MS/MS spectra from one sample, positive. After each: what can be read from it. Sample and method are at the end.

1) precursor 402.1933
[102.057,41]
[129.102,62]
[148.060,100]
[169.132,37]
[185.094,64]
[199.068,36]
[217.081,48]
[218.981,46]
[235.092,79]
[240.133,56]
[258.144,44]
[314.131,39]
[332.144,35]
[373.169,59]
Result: Low-mass fragments fit 129.102 C6H13N2O+. Retention time: 2.6 min.

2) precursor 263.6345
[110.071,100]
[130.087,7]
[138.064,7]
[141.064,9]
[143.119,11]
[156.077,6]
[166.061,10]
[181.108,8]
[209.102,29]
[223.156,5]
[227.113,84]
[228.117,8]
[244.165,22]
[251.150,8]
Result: No annotation. Retention time: 2.6 min.

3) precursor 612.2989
[155.081,14] C7H11N2O2+
[171.076,12] C7H11N2O3+
[187.105,35]
[211.106,9] C10H15N2O3+
[244.126,11] C5H18N5O6+
[256.128,15] C11H18N3O4+
[268.131,19]
[357.176,43]
[358.174,7] C19H24N3O4+
[369.171,7]
[426.196,8] C18H28N5O7+ (loss of C8H14N2O3)
[454.228,100] C20H32N5O7+ (loss of C6H10N2O3)
[455.231,29]
[612.304,14] C26H42N7O10+ (precursor)
Result: Ion formula probably C26H42N7O10+. Confidence 0.68. Retention time: 2.6 min.

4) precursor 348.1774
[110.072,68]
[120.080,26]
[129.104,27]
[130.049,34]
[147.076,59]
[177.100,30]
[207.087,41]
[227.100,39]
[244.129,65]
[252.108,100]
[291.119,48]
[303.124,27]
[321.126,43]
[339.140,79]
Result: Low-mass fragments fit 130.049 C5H8NO3+. Retention time: 2.7 min.

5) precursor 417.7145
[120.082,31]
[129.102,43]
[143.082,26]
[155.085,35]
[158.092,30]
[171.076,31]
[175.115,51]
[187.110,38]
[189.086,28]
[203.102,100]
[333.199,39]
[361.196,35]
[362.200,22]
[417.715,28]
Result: Low-mass fragments fit 171.076 C7H11N2O3+, 155.085 C12H11+. Retention time: 2.7 min.

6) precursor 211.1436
[95.061,17]
[110.071,48]
[114.089,21]
[118.066,20]
[120.081,13] C8H10N+ (loss of C3H9NO2)
[122.073,29] C8H10O+•
[125.070,100] C6H9N2O+ (loss of C5H10O)
[138.126,31] C9H16N+ (loss of C2H3NO2)
[153.068,14]
[154.072,41] C7H10N2O2+•
[155.074,18]
[183.150,20] C10H19N2O+ (loss of CO)
[195.079,30]
[211.143,54] C11H19N2O2+ (precursor)
Result: [M+H]+ of C11H18N2O2; a weak lead is Cyclo(proline-leucine), CC(C)CC1NC(=O)C2CCCN2C1=O or something close to it. Likely class: Carboxylic acids and derivatives. This scan alone may not settle the call. Confidence 0.67. Retention time: 2.8 min.
Chance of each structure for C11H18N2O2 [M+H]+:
Cyclo(proline-leucine), CC(C)CC1NC(=O)C2CCCN2C1=O, p=0.67
not listed, p=0.33

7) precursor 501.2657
[143.080,16] C6H11N2O2+
[153.065,11] C7H9N2O2+
[171.076,11] C7H11N2O3+
[172.071,8] C6H10N3O3+
[173.090,9]
[185.092,9] C8H13N2O3+
[187.108,88] C8H15N2O3+
[188.104,39]
[198.087,100] C8H12N3O3+
[199.088,11]
[212.102,9] C9H14N3O3+
[216.098,43]
[297.153,13]
[315.162,7] C8H23N6O7+ (loss of C13H14O)
Result: Ion formula probably C21H37N6O8+. Confidence 0.55. Retention time: 2.8 min.

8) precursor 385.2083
[110.071,17] C5H8N3+
[127.085,14] C6H11N2O+
[129.101,10]
[143.080,17] C6H11N2O2+
[155.082,22] C7H11N2O2+
[171.077,22] C7H11N2O3+
[175.117,15]
[211.154,21] C10H19N4O+ (loss of C7H10O5)
[215.139,100] C10H19N2O3+ (loss of C7H10N2O3)
[216.139,10]
[231.122,17] C11H19O5+ (loss of C6H10N4O)
[272.162,19]
[274.188,9]
[385.211,11] C17H29N4O6+ (precursor)
Result: Ion formula probably C17H29N4O6+. Confidence 0.56. Retention time: 2.8 min.

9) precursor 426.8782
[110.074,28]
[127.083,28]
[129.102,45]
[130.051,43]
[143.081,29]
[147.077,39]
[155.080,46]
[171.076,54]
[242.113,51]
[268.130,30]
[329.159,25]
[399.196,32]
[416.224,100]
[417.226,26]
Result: Low-mass fragments fit 143.081 C6H11N2O2+, 129.102 C6H13N2O+. Retention time: 2.8 min.

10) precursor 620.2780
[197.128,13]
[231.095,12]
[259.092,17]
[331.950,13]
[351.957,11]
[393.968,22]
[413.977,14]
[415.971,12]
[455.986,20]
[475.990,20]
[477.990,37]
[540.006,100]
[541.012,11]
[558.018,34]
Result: Composition C25H42N5O13+; not identified further. This scan alone may not settle the call. Some main peaks are unassigned, so the spectrum may be mixed. Retention time: 2.8 min.

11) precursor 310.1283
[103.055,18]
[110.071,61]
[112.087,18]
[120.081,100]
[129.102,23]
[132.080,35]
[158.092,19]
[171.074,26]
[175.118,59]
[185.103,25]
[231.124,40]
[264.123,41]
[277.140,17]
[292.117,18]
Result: Ion formula probably C15H20NO6+. Some main peaks are unassigned, so the spectrum may be mixed. Retention time: 2.9 min.

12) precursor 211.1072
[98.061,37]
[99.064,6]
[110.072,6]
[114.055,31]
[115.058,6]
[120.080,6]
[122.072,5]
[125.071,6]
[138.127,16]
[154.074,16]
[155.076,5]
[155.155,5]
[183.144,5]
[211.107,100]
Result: Ion formula probably C10H15N2O3+. This scan alone may not settle the call. Retention time: 2.9 min.

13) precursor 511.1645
[203.079,27] C9H12N2NaO2+
[267.077,100]
[268.080,13]
[269.073,5]
Result: Ion formula probably C20H32N4NaO6S2+. Likely class: Carboxylic acids and derivatives. Confidence 0.88. Retention time: 2.9 min.

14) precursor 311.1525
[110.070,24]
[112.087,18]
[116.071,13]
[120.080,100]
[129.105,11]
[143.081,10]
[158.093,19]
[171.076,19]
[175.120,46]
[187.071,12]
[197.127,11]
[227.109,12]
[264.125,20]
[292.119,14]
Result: Low-mass fragments fit 120.080 C8H10N+, 116.071 C5H10NO2+, 110.070 C5H8N3+. Retention time: 2.9 min.

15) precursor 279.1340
[103.055,6]
[113.072,6]
[116.071,38] C5H10NO2+ (loss of C9H9NO2)
[119.048,24] C8H7O+ (loss of C6H12N2O3)
[120.081,37] C8H10N+ (loss of C6H9NO4)
[130.050,6] C5H8NO3+ (loss of C9H11NO)
[132.064,7]
[136.076,100] C8H10NO+ (loss of C6H9NO3)
[137.078,15]
[175.119,7]
[186.133,6]
[213.085,11] C9H13N2O4+ (loss of C5H6)
[214.128,6]
[260.145,7]
Result: [M+H]+ of C14H18N2O4; a weak lead is tyrosyl-proline, NC(Cc1ccc(O)cc1)C(=O)N1CCCC1C(=O)O or something close to it. Likely class: Carboxylic acids and derivatives. Confidence 0.52. Retention time: 2.9 min.
Chance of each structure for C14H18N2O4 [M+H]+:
tyrosyl-proline, NC(Cc1ccc(O)cc1)C(=O)N1CCCC1C(=O)O, p=0.52
not listed, p=0.48

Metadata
Species: Cutibacterium acnes
Mass spectrometer: maXis
Treatment: monoculture
Material: culture supernatant XAD16 extract
Strain: KPA171202
Medium: BHI liquid medium
Setting: anaerobic culture
Method: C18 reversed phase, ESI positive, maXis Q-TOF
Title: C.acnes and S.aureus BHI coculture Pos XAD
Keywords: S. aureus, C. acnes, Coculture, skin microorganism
